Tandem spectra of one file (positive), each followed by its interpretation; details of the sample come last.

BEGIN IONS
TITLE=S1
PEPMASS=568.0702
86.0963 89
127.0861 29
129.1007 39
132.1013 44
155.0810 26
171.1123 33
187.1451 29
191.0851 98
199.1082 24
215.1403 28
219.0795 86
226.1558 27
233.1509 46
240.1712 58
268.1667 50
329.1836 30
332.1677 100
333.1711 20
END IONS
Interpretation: Small ions: 86.0963 C5H12N+. Possible markers: 86.0963 (leucine or isoleucine immonium). No confident formula. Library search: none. Retention time: 3.3 min.

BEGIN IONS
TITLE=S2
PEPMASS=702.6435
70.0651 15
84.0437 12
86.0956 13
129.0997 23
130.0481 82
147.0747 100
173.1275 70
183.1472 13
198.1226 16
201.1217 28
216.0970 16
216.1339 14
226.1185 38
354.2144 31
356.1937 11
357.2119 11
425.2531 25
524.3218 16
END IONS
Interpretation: Small ions: 86.0956 C5H12N+, 70.0651 C4H8N+. Possible markers: 70.0651 (proline immonium). No confident formula. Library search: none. Retention time: 3.4 min.

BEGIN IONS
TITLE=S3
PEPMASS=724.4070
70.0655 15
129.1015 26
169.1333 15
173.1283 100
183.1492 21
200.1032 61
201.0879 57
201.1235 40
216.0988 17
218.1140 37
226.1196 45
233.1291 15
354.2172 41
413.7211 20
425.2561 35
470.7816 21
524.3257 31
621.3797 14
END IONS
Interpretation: Small ions: 70.0655 C4H8N+. Possible markers: 70.0655 (proline immonium). No confident formula. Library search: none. Retention time: 3.3 min.

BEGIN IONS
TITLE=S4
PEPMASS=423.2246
84.0436 2
91.0532 3
119.0474 5
132.1002 6
136.0738 100
137.0771 9
147.0423 6
164.0685 2
181.0954 22 C9H13N2O2+
182.0987 2
197.1268 8 C10H17N2O2+
202.0847 5
242.1487 17 C11H20N3O3+
243.1333 9 C11H19N2O4+
258.0743 4
260.1591 2
275.1012 2
292.1283 4
END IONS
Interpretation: Ion formula probably C20H31N4O6+. This scan alone may not settle the call. Retention time: 2.9 min.
Candidates for C20H30N4O6 [M+H]+, with the chance of each: NCCCCN(CCCN)C(=O)C(Cc1ccc(O)cc1)NC(=O)C1OC1C(=O)O 0.10; Tyr-Gln-Leu, CC(C)CC(NC(=O)C(CCC(N)=O)NC(=O)C(N)Cc1ccc(O)cc1)C(=O)O 0.07; Gln-Tyr-Ile, CCC(C)C(NC(=O)C(Cc1ccc(O)cc1)NC(=O)C(N)CCC(N)=O)C(=O)O 0.03; other 0.80

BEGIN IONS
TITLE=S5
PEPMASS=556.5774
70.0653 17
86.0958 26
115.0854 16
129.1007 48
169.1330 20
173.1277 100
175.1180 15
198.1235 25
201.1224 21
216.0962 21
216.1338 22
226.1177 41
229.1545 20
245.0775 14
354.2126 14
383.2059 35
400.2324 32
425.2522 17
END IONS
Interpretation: Small ions: 115.0854 C5H11N2O+, 86.0958 C5H12N+, 70.0653 C4H8N+. Possible markers: 86.0958 (leucine or isoleucine immonium), 70.0653 (proline immonium). No confident formula. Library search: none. Retention time: 3.2 min.

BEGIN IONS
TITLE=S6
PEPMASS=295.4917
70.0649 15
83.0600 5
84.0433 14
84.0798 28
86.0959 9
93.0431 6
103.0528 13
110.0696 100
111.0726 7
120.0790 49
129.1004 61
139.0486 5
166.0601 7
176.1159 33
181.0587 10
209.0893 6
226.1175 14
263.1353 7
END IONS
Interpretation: Small ions: 86.0959 C5H12N+, 84.0798 C5H10N+, 83.0600 C4H7N2+, 70.0649 C4H8N+. Possible markers: 84.0798 (lysine or pipecolate immonium), 70.0649 (proline immonium). No confident formula. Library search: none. Retention time: 2.8 min.

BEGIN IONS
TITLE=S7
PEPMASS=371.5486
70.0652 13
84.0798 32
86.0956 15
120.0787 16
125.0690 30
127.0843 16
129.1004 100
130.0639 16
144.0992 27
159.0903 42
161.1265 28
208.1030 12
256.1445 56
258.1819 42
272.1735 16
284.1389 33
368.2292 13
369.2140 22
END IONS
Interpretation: Small ions: 86.0956 C5H12N+, 84.0798 C5H10N+, 70.0652 C4H8N+. Possible markers: 86.0956 (leucine or isoleucine immonium), 84.0798 (lysine or pipecolate immonium). No confident formula. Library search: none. Retention time: 3.1 min.

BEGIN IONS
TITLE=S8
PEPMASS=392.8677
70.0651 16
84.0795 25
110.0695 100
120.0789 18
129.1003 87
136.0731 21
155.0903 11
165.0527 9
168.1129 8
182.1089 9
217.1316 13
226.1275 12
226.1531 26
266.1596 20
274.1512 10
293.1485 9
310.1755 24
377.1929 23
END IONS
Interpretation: Small ions: 84.0795 C5H10N+, 70.0651 C4H8N+. Possible markers: 84.0795 (lysine or pipecolate immonium), 70.0651 (proline immonium). No confident formula. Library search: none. Retention time: 2.9 min.

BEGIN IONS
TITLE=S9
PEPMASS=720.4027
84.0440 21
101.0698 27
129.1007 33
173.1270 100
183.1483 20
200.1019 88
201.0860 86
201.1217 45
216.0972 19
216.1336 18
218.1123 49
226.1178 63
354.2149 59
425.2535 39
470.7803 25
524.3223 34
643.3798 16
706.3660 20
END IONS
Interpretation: Small ions: 101.0698 C4H9N2O+, 84.0440 C4H6NO+. Possible markers: 84.0440 (glutamate or glutamine fragment). No confident formula. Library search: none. Retention time: 3.4 min.

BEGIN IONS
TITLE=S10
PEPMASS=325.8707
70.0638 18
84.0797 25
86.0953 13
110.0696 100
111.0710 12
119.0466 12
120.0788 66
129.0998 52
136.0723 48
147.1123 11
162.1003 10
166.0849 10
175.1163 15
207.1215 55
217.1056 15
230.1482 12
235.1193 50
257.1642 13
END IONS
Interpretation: Small ions: 86.0953 C5H12N+, 84.0797 C5H10N+, 70.0638 C4H8N+. Possible markers: 84.0797 (lysine or pipecolate immonium), 70.0638 (proline immonium). No confident formula. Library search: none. Retention time: 2.9 min.

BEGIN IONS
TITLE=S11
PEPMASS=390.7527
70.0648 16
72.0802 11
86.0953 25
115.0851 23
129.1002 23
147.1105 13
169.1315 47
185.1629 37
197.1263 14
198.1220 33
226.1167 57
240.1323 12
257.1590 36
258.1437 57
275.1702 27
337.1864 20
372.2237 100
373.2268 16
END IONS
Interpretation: Small ions: 115.0851 C5H11N2O+, 86.0953 C5H12N+, 72.0802 C4H10N+, 70.0648 C4H8N+. Possible markers: 86.0953 (leucine or isoleucine immonium), 70.0648 (proline immonium). No confident formula. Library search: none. Retention time: 2.7 min.

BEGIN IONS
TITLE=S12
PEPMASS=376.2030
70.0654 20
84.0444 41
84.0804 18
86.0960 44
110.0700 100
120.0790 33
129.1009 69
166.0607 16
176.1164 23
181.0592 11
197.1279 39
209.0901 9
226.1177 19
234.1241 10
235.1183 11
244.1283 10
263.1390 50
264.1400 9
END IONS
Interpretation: Small ions: 86.0960 C5H12N+, 84.0804 C5H10N+, 84.0444 C4H6NO+, 70.0654 C4H8N+. Possible markers: 86.0960 (leucine or isoleucine immonium), 84.0804 (lysine or pipecolate immonium), 84.0444 (glutamate or glutamine fragment). No confident formula. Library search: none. Retention time: 3.2 min.

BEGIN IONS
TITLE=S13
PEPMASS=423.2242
86.0964 2
91.0538 2
101.0678 2
119.0474 5
132.0995 6
136.0738 100
137.0769 9
147.0415 7
164.0697 2
181.0948 24
182.0985 2
197.1269 9 C10H17N2O2+
202.0841 5
242.1484 17 C11H20N3O3+
243.1323 10 C11H19N2O4+
258.0744 4
275.1014 3
292.1292 3
END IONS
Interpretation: Likely formula C20H30N4O6 ([M+H]+, ion C20H31N4O6+). This scan alone may not settle the call. Retention time: 2.9 min.
Candidates for C20H30N4O6 [M+H]+, with the chance of each: NCCCCN(CCCN)C(=O)C(Cc1ccc(O)cc1)NC(=O)C1OC1C(=O)O 0.10; Tyr-Gln-Leu, CC(C)CC(NC(=O)C(CCC(N)=O)NC(=O)C(N)Cc1ccc(O)cc1)C(=O)O 0.07; Gln-Tyr-Ile, CCC(C)C(NC(=O)C(Cc1ccc(O)cc1)NC(=O)C(N)CCC(N)=O)C(=O)O 0.03; other 0.80

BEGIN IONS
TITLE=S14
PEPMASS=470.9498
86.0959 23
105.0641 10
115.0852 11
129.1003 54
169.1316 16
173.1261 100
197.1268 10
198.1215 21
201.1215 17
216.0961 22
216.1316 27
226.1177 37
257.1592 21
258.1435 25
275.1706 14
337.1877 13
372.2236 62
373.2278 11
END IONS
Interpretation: Small ions: 115.0852 C5H11N2O+, 86.0959 C5H12N+. Possible markers: 86.0959 (leucine or isoleucine immonium). No confident formula. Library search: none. Retention time: 3.0 min.

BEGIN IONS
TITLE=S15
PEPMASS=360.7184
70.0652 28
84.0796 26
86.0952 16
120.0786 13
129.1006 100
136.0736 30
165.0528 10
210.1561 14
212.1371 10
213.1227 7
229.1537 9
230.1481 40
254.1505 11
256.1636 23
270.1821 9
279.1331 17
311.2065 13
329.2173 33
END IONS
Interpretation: Small ions: 86.0952 C5H12N+, 84.0796 C5H10N+, 70.0652 C4H8N+. Possible markers: 86.0952 (leucine or isoleucine immonium), 84.0796 (lysine or pipecolate immonium), 70.0652 (proline immonium). No confident formula. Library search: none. Retention time: 3.0 min.

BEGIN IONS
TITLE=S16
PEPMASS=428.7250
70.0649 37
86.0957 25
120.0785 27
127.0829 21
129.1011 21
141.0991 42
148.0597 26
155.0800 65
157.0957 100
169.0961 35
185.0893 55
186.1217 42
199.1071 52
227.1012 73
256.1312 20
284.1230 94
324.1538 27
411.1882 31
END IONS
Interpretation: Small ions: 86.0957 C5H12N+, 70.0649 C4H8N+. Possible markers: 86.0957 (leucine or isoleucine immonium), 70.0649 (proline immonium). No confident formula. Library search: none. Retention time: 3.0 min.

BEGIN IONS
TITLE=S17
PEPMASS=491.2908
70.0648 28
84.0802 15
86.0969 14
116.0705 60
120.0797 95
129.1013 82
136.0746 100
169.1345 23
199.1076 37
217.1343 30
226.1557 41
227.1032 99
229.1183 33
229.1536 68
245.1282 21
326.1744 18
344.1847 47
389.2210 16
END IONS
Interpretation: Small ions: 116.0705 C5H10NO2+, 86.0969 C5H12N+, 84.0802 C5H10N+, 70.0648 C4H8N+. Possible markers: 84.0802 (lysine or pipecolate immonium), 70.0648 (proline immonium). Tentative formulas, best first: C30H39N2O4+ (score 0.13, explains 96%). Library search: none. Retention time: 3.3 min.

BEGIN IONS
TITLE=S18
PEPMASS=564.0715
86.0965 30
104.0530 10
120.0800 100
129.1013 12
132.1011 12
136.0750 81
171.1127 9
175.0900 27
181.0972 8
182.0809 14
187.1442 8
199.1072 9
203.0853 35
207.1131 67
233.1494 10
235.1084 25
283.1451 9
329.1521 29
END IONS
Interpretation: Small ions: 86.0965 C5H12N+. Possible markers: 86.0965 (leucine or isoleucine immonium). No confident formula. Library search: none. Retention time: 3.3 min.

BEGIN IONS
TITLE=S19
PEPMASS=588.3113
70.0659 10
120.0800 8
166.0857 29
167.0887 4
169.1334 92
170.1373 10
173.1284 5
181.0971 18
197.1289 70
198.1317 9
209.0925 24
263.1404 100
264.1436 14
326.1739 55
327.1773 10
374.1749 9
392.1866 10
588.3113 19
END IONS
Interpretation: Small ions: 120.0800 C8H10N+, 70.0659 C4H8N+. No confident formula. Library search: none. Retention time: 3.3 min.

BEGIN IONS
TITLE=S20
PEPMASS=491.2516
70.0647 41 C4H8N+
84.0800 20 C5H10N+
116.0704 24 C5H10NO2+
120.0797 36 C8H10N+
129.1005 75
136.0737 33
164.0727 40
166.0847 18
173.1272 25 C8H17N2O2+
183.1481 22 C10H19N2O+
199.1059 78 C9H15N2O3+
201.1217 35 C9H17N2O3+
211.1423 27 C11H19N2O2+
227.1011 100 C10H15N2O4+
233.1251 29
261.1232 27 C14H17N2O3+
263.1385 73 C14H19N2O3+
279.1313 26
END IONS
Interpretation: Likely formula C24H34N4O7 ([M+H]+, ion C24H35N4O7+). This scan alone may not settle the call. Retention time: 3.1 min.

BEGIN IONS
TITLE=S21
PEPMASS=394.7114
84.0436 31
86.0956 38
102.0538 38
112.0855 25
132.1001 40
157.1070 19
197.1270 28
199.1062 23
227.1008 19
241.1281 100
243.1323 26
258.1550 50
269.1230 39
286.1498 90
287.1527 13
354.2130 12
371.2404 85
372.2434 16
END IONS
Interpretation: Small ions: 102.0538 C4H8NO2+, 86.0956 C5H12N+. Possible markers: 86.0956 (leucine or isoleucine immonium). No confident formula. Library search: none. Retention time: 2.9 min.

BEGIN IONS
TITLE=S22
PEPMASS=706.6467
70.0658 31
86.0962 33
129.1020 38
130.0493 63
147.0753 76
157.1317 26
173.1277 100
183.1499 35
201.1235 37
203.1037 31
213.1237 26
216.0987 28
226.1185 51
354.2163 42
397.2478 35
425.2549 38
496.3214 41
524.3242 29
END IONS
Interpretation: Small ions: 147.0753 C5H11N2O3+, 130.0493 C5H8NO3+, 86.0962 C5H12N+, 70.0658 C4H8N+. Possible markers: 86.0962 (leucine or isoleucine immonium), 70.0658 (proline immonium). No confident formula. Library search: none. Retention time: 3.3 min.

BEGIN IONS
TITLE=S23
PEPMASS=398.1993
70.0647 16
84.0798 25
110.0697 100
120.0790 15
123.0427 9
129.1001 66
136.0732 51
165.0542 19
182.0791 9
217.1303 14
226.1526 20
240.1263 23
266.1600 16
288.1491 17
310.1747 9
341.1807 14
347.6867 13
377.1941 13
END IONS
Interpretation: Small ions: 84.0798 C5H10N+, 70.0647 C4H8N+. Possible markers: 84.0798 (lysine or pipecolate immonium), 70.0647 (proline immonium). No confident formula. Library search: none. Retention time: 2.7 min.

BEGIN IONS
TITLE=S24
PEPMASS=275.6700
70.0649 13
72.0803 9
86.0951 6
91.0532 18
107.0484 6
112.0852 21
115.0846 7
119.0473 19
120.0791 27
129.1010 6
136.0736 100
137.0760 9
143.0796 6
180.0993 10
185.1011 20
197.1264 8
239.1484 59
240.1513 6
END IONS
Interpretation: Small ions: 72.0803 C4H10N+, 70.0649 C4H8N+. No confident formula. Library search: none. Retention time: 2.7 min.

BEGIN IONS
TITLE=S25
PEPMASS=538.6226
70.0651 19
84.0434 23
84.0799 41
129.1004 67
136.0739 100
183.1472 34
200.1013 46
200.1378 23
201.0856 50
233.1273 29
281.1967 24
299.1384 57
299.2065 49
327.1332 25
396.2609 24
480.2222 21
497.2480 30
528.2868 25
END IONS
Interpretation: Small ions: 84.0799 C5H10N+, 70.0651 C4H8N+. Possible markers: 84.0799 (lysine or pipecolate immonium), 70.0651 (proline immonium). No confident formula. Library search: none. Retention time: 3.1 min.

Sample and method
Sample origin: Mus musculus
Instrument: impact
Preparation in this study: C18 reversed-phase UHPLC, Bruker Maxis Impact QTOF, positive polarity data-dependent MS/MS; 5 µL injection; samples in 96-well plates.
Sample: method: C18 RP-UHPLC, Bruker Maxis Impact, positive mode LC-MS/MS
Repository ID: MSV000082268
